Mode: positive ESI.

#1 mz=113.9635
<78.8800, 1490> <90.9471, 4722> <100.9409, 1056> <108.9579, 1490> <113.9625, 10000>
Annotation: Likely inorganic or metal-containing ion. RT 1.4 min.

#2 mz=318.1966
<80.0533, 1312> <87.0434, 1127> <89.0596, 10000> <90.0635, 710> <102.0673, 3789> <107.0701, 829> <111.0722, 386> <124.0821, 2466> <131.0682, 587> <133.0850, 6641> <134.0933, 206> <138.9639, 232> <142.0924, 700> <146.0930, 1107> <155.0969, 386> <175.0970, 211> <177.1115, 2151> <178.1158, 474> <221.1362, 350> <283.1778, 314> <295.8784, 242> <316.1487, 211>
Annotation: Small ions: 107.0701 C4H11O3+, 89.0596 C4H9O2+, 87.0434 C4H7O2+. Often a marker: 89.0596 (polyethylene glycol unit); isomers are possible. No formula scored well. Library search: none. RT 2.1 min.

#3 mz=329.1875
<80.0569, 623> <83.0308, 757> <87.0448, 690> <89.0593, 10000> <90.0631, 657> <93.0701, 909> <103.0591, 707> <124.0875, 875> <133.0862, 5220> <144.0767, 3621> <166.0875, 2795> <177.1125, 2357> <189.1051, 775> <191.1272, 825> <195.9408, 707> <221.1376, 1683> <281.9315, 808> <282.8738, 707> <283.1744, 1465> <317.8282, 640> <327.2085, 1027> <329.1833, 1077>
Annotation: Small ions: 133.0862 C6H13O3+, 93.0701 C7H9+, 89.0593 C4H9O2+. Often a marker: 133.0862 (polyethylene glycol unit), 89.0593 (polyethylene glycol unit); isomers are possible. Tentative formulas, best first: C17H30O4P+ (score 0.14, explains 48%). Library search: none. RT 2.1 min.

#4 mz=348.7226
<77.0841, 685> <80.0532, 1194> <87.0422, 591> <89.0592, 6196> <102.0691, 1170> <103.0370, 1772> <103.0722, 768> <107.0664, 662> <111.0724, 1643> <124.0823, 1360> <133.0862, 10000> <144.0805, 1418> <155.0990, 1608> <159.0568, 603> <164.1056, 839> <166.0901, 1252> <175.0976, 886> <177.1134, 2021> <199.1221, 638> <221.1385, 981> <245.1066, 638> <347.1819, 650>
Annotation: Small ions: 144.0805 C10H10N+, 133.0862 C6H13O3+, 89.0592 C4H9O2+. Often a marker: 133.0862 (polyethylene glycol unit), 89.0592 (polyethylene glycol unit); isomers are possible. No formula scored well. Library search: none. RT 2.3 min.

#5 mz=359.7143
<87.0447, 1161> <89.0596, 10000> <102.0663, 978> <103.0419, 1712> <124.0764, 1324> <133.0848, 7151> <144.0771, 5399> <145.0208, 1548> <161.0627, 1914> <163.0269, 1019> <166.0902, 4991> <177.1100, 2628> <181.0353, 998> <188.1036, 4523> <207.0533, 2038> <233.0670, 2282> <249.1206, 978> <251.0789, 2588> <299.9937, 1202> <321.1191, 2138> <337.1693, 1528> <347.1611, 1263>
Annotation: Small ions: 89.0596 C4H9O2+, 87.0447 C4H7O2+. Often a marker: 89.0596 (polyethylene glycol unit); isomers are possible. No formula scored well. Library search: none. RT 2.3 min.

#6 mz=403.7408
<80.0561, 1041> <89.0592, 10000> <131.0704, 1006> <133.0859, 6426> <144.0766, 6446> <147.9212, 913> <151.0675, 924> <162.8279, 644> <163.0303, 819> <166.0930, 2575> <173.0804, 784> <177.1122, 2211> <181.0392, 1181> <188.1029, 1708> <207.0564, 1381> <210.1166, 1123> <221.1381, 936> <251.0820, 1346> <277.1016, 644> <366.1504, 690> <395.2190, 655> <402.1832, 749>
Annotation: Small ions: 133.0859 C6H13O3+, 131.0704 C6H11O3+, 89.0592 C4H9O2+. Often a marker: 133.0859 (polyethylene glycol unit), 89.0592 (polyethylene glycol unit); isomers are possible. No formula scored well. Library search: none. RT 2.4 min.

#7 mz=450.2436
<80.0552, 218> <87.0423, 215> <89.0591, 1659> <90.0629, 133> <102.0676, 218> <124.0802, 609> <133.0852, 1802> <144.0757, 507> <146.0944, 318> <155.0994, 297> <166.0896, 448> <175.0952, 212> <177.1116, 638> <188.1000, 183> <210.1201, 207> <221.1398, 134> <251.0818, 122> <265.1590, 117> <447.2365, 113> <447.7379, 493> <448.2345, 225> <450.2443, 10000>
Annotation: Small ions: 144.0757 C5H10N3O2+, 89.0591 C4H9O2+. Often a marker: 89.0591 (polyethylene glycol unit); isomers are possible. No formula scored well. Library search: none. RT 2.5 min.

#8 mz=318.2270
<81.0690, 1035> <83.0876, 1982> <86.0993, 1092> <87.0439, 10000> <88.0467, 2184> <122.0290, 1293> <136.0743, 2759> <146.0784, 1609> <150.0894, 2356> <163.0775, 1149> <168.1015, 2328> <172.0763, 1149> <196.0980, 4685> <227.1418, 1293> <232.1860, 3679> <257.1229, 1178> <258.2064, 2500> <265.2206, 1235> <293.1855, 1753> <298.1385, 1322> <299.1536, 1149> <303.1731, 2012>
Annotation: Neutral losses: C2H4O2 to 258.2064. Small ions: 87.0439 C4H7O2+, 81.0690 C6H9+. No formula scored well. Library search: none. RT 2.6 min.

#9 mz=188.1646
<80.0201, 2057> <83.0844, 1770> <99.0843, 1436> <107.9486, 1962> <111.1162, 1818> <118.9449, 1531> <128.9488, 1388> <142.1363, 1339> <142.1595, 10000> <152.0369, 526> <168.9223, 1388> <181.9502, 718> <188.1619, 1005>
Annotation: Likely formula C10H21NO2 ([M+H]+, ion C10H22NO2+). Class: Carboxylic acids and derivatives. RT 2.7 min.
Assigned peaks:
  83.0844 C6H11+
  111.1162 C8H15+ loss of C2H7NO2
  142.1595 C9H20N+ loss of CH2O2
  188.1619 C10H22NO2+ (precursor)

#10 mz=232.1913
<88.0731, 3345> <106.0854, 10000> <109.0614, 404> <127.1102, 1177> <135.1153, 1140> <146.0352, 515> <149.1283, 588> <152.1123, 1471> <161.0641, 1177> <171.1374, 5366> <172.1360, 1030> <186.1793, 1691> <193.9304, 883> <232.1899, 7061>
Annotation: Tentative composition C12H26NO3+. The call may need more than this one scan. RT 2.7 min.
Assigned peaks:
  106.0854 C4H12NO2+
  171.1374 C10H19O2+ loss of C2H7NO
  232.1899 C12H26NO3+ (precursor)
Structure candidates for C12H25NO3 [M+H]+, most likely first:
  N,N-bis(2-hydroxyethyl)octanamide, CCCCCCCC(=O)N(CCO)CCO 0.41
  other 0.59

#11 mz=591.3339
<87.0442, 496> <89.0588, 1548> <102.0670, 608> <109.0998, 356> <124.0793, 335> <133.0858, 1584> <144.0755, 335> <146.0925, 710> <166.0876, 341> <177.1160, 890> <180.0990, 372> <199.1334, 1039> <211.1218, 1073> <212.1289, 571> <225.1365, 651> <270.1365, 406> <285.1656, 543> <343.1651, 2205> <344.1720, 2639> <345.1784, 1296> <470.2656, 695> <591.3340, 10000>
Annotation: Small ions: 144.0755 C5H10N3O2+, 133.0858 C6H13O3+, 89.0588 C4H9O2+, 87.0442 C4H7O2+. Often a marker: 133.0858 (polyethylene glycol unit), 89.0588 (polyethylene glycol unit); isomers are possible. No formula scored well. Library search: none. RT 2.8 min.

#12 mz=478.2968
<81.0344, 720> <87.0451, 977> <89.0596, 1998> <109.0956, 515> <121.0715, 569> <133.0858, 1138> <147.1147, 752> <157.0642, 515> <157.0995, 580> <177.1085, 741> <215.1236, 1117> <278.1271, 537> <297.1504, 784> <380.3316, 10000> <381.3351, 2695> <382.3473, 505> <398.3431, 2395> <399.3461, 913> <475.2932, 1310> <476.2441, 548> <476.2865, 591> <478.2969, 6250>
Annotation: Tentative composition C27H44NO4S+. RT 2.8 min.
Assigned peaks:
  157.0642 C11H9O+
  297.1504 C16H25O3S+
  380.3316 C27H42N+ loss of H2O4S
  382.3473 C27H44N+ loss of O4S
  478.2969 C27H44NO4S+ (precursor)

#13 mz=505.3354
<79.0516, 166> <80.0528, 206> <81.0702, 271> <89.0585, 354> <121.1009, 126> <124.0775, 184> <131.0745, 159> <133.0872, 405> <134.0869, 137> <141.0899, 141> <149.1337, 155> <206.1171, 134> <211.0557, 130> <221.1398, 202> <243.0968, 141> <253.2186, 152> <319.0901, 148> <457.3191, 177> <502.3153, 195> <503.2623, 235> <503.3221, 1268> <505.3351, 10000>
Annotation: Tentative composition C24H50NaO9+. Another ion of the same compound would help confirm this. RT 2.9 min.

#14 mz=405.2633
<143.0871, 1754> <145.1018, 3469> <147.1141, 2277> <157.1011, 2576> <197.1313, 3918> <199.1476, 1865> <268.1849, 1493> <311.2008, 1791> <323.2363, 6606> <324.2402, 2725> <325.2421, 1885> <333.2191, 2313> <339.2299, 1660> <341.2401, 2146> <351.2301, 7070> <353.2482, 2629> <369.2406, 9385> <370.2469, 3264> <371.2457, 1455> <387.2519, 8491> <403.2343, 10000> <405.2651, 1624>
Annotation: Ion formula C24H37O5+; adduct and structure open. Class: Steroids and steroid derivatives. RT 2.9 min.
Assigned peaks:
  157.1011 C12H13+
  197.1313 C15H17+
  199.1476 C15H19+
  311.2008 C21H27O2+ loss of C3H10O3
  323.2363 C23H31O+ loss of CH6O4
  333.2191 C24H29O+ loss of H8O4
  339.2299 C23H31O2+ loss of CH6O3
  351.2301 C24H31O2+ loss of 3 H2O
  369.2406 C24H33O3+ loss of 2 H2O
  387.2519 C24H35O4+ loss of H2O
  405.2651 C24H37O5+ (precursor)
Structure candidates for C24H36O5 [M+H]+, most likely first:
  2beta,3beta-Dihydroxy-6-oxo-5alpha-chol-7-en-24-oic acid, CC(CCC(=O)O)C1CCC2C3=CC(=O)C4CC(O)C(O)CC4(C)C3CCC21C 0.05
  7beta-hydroxy-3,12-dioxo-5beta-cholan-24-oate, CC(CCC(=O)O)C1CCC2C3C(O)CC4CC(=O)CCC4(C)C3CC(=O)C12C 0.04
  3alpha-Hydroxy-1,7-dioxo-5beta-cholan-24-oic Acid, CC(CCC(=O)O)C1CCC2C3C(=O)CC4CC(O)CC(=O)C4(C)C3CCC12C 0.03
  other 0.88

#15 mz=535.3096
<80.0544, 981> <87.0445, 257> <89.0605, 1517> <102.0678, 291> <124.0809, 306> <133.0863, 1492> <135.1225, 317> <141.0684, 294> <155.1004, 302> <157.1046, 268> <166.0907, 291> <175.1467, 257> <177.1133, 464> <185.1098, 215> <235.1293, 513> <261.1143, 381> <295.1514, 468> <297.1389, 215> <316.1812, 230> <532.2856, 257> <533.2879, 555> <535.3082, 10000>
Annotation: Tentative composition C24H48NaO11+. Another ion of the same compound would help confirm this. RT 2.9 min.

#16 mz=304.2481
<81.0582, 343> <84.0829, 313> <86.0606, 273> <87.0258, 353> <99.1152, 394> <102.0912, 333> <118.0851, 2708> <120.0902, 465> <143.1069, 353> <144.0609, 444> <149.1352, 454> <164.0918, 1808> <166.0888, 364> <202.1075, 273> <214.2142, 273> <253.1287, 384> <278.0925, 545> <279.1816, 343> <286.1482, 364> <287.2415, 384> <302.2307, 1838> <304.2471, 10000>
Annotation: Tentative composition C16H34NO4+. RT 2.9 min.

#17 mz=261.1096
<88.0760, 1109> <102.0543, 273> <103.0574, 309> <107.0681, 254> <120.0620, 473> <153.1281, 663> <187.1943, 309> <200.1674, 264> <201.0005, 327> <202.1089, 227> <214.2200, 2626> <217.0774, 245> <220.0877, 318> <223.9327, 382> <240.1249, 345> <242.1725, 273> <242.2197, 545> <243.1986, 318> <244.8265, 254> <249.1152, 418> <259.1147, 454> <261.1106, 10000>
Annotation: Small ions: 102.0543 C4H8NO2+, 88.0760 C4H10NO+. No formula scored well. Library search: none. RT 2.9 min.

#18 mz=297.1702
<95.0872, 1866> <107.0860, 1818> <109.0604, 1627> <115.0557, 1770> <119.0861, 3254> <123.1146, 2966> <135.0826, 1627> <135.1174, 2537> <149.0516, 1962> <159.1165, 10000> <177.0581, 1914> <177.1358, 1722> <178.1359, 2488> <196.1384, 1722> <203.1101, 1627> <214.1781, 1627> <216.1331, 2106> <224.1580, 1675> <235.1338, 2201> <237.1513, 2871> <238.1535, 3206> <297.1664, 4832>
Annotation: Tentative composition C16H25O5+. Much of the strong signal is not assigned to this ion. RT 3.0 min.

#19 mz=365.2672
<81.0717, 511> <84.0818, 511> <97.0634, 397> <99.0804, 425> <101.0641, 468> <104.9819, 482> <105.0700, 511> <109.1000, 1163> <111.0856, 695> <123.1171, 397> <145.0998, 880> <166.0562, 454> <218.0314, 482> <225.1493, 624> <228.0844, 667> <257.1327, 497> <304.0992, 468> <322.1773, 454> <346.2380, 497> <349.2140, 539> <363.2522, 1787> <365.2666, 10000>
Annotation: Small ions: 145.0998 C11H13+, 123.1171 C9H15+, 109.1000 C8H13+, 105.0700 C8H9+, 99.0804 C6H11O+. No formula scored well. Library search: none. RT 3.0 min.

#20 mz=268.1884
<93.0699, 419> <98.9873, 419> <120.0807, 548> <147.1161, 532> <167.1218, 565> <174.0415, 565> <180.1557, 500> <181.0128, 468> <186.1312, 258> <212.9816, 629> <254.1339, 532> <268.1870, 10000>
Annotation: Ion formula C13H27NNaO3+; adduct and structure open. Another ion of the same compound would help confirm this. RT 3.1 min.

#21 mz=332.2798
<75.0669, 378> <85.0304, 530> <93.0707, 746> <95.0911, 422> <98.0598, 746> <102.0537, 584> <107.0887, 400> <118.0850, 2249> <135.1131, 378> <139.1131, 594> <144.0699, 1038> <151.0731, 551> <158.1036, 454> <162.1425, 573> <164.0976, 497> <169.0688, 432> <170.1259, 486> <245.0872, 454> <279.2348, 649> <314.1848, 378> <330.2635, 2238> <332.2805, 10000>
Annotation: Small ions: 118.0850 C5H12NO2+, 102.0537 C4H8NO2+, 98.0598 C5H8NO+. No formula scored well. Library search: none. RT 3.4 min.

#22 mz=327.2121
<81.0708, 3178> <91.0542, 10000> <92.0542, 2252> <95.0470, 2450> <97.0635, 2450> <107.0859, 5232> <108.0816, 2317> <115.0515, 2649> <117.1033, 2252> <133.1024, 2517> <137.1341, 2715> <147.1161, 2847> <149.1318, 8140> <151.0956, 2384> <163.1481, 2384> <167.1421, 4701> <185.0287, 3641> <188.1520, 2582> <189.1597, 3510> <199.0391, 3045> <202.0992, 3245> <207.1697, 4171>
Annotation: Small ions: 163.1481 C12H19+, 149.1318 C11H17+, 147.1161 C11H15+, 107.0859 C8H11+, 91.0542 C7H7+. Often a marker: 91.0542 (benzyl or tropylium); isomers are possible. No formula scored well. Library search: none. RT 3.6 min.

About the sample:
Organism: Homo sapiens
MS platform: maXis
Method: maXis QTOF LC-MS
Dataset: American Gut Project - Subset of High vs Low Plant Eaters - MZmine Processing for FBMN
